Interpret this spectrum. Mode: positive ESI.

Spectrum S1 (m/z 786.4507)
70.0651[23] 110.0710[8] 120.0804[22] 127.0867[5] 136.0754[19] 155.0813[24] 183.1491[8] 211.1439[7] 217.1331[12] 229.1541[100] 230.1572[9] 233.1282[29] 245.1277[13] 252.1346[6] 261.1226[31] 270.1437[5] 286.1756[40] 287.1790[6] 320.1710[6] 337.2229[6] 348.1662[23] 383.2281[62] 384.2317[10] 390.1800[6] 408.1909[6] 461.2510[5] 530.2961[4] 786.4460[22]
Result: Best ion formula, uncertain: C38H60N9O9+. This scan alone may not settle the call. Elutes at 5.8 min.
Peak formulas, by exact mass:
  m/z 70.0651 C4H8N+
  m/z 110.0710 C5H8N3+
  m/z 120.0804 C8H10N+
  m/z 127.0867 C6H11N2O+
  m/z 136.0754 C8H10NO+
  m/z 155.0813 C7H11N2O2+
  m/z 183.1491 C10H19N2O+
  m/z 211.1439 C11H19N2O2+
  m/z 217.1331 C13H17N2O+
  m/z 229.1541 C11H21N2O3+
  m/z 233.1282 C13H17N2O2+
  m/z 245.1277 C14H17N2O2+
  m/z 252.1346 C12H18N3O3+
  m/z 261.1226 C14H17N2O3+
  m/z 270.1437 C12H20N3O4+
  m/z 286.1756 C13H24N3O4+
  m/z 786.4460 precursor

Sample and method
Species: Burkholderia
MS platform: impact
Run details: strain: Burkholderia multivorans CF-1; medium: LB; extract: solid-phase extraction; time: 24 h
Project: Burkholderia trimethoprim LB
Keywords: Burkholderia, Trimethoprim
MassIVE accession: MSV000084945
